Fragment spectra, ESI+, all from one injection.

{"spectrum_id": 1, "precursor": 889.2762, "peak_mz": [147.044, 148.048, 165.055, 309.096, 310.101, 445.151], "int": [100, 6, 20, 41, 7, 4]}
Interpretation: Ion formula probably C42H49O21+. Confidence 0.65. Elutes at 7.6 min.
Peak assignments: 147.044 = C9H7O2+; 165.055 = C9H9O3+; 309.096 = C15H17O7+

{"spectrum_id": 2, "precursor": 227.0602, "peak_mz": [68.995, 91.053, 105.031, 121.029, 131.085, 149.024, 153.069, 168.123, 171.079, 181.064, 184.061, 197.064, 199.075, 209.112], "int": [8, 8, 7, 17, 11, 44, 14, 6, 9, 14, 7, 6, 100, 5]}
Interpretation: Reads as calcium adduct ion (CaC9H15O4+). Confidence 0.57. Elutes at 9.2 min.

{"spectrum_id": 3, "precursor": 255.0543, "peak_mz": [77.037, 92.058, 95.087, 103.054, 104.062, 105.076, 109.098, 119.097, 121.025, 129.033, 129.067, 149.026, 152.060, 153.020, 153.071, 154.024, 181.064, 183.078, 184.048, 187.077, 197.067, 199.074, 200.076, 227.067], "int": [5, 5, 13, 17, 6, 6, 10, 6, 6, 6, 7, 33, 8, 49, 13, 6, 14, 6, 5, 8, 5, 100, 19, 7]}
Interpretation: Reads as calcium adduct ion (CaC10H15O5+). Confidence 0.51. Elutes at 13.3 min.

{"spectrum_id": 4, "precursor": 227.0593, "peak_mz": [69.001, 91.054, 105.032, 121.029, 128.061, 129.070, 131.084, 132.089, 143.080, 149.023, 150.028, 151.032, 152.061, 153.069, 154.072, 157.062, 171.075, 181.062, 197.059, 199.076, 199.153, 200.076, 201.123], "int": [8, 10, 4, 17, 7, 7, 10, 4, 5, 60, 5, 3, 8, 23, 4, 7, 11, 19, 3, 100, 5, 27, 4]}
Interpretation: Reads as calcium adduct ion (CaC9H15O4+). Confidence 0.57. Elutes at 13.4 min.

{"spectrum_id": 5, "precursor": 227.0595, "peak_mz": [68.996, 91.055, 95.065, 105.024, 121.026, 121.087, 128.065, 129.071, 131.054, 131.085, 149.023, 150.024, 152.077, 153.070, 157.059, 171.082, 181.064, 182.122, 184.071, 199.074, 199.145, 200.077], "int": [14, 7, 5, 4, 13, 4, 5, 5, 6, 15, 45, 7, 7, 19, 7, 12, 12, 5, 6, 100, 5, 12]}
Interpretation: Reads as calcium adduct ion (CaC9H15O4+). Confidence 0.57. Elutes at 14.5 min.

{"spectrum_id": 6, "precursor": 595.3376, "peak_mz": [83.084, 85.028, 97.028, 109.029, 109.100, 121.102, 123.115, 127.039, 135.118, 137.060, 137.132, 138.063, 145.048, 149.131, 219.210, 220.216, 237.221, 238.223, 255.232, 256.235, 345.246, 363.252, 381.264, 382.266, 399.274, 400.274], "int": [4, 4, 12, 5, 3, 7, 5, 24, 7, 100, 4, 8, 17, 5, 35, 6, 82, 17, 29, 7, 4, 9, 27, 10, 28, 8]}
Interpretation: Ion formula probably C30H52NaO10+. This spectrum alone may not be enough to confirm it. Confidence 0.65. Elutes at 17.9 min.
Peak assignments: 109.029 = C6H5O2+; 121.102 = C9H13+; 127.039 = C6H7O3+; 135.118 = C10H15+; 137.060 = C8H9O2+; 255.232 = C16H31O2+; 345.246 = C22H33O3+

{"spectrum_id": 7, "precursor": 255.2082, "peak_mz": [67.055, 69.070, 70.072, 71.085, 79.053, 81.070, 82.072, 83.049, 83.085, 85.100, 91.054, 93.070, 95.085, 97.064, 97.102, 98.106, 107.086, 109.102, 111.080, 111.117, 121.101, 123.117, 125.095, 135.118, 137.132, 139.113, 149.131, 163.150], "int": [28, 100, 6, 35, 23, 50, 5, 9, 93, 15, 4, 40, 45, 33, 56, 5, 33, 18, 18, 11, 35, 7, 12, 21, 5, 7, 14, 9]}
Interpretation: Ion formula probably C19H27+. Confidence 0.69. Elutes at 18.9 min.
Ranked candidates for C19H28O [M+H-H2O]+: CC(C)c1ccc2c(c1)C(O)C1C(C)(C)CCCC21C, p=0.18; Cc1cc2c(cc1CO)C1(C)CCCC(C)(C)C1CC2, p=0.03; CC(C)c1ccc2c(c1)CCC1C(C)(C)CCCC21O (in silico), p=0.03; other, p=0.76
Peak assignments: 67.055 = C5H7+; 69.070 = C5H9+; 71.085 = C5H11+; 79.053 = C6H7+; 81.070 = C6H9+; 83.085 = C6H11+; 85.100 = C6H13+; 91.054 = C7H7+; 93.070 = C7H9+; 95.085 = C7H11+; 97.102 = C7H13+; 107.086 = C8H11+; 109.102 = C8H13+; 111.117 = C8H15+; 121.101 = C9H13+; 123.117 = C9H15+; 135.118 = C10H15+; 137.132 = C10H17+; 149.131 = C11H17+

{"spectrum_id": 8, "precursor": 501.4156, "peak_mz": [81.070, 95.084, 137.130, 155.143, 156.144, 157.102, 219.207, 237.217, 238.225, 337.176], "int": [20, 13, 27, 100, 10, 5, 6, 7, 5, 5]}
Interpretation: Ion formula probably C29H57O6+. Confidence 0.65. Elutes at 21.4 min.
Ranked candidates for C29H56O6 [M+H]+: 2-[2-(2-decanoyloxypropoxy)propoxy]propyl decanoate, CCCCCCCCCC(=O)OCC(C)OCC(C)OCC(C)OC(=O)CCCCCCCCC, p=0.17; other, p=0.83
Peak assignments: 81.070 = C6H9+; 95.084 = C7H11+; 155.143 = C10H19O+; 157.102 = C12H13+

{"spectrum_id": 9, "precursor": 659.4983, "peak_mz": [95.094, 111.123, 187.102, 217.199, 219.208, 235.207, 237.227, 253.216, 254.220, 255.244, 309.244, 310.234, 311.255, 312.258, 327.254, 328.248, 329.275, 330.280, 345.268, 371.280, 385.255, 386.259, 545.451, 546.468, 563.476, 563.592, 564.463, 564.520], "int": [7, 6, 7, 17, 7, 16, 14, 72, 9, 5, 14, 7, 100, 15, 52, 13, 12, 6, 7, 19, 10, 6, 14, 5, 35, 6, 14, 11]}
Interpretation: Tentatively the lipid PA O-34:2 (C37H71O7P, [M+H]+). A better scan would help confirm this. Confidence 0.69. Elutes at 23.4 min.
Peak assignments: 219.208 = C16H27+; 235.207 = C16H27O+; 253.216 = C16H29O2+; 309.244 = C19H33O3+; 311.255 = C19H35O3+; 327.254 = C19H35O4+; 563.476 = C32H68O5P+ loss of C5H4O2

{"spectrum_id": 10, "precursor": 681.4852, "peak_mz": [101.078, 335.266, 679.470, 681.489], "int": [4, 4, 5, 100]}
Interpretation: Ion formula probably C37H71NaO7P+. Another ion of the same compound would help confirm this. Elutes at 23.4 min.

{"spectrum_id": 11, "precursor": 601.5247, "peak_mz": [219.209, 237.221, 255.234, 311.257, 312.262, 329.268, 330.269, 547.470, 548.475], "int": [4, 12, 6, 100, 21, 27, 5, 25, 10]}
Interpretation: Ion formula probably C39H69O4+. Elutes at 23.8 min.
Peak assignments: 219.209 = C16H27+; 237.221 = C16H29O+; 255.234 = C16H31O2+; 311.257 = C19H35O3+; 329.268 = C19H37O4+; 547.470 = C35H63O4+ loss of C4H6

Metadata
Source: Glycocystis beckeri
Mass spectrometer: micrOTOF-Q II
This injection: phylogenetic clade: ag; material: leaf extract; setting: southwestern temperate
Project: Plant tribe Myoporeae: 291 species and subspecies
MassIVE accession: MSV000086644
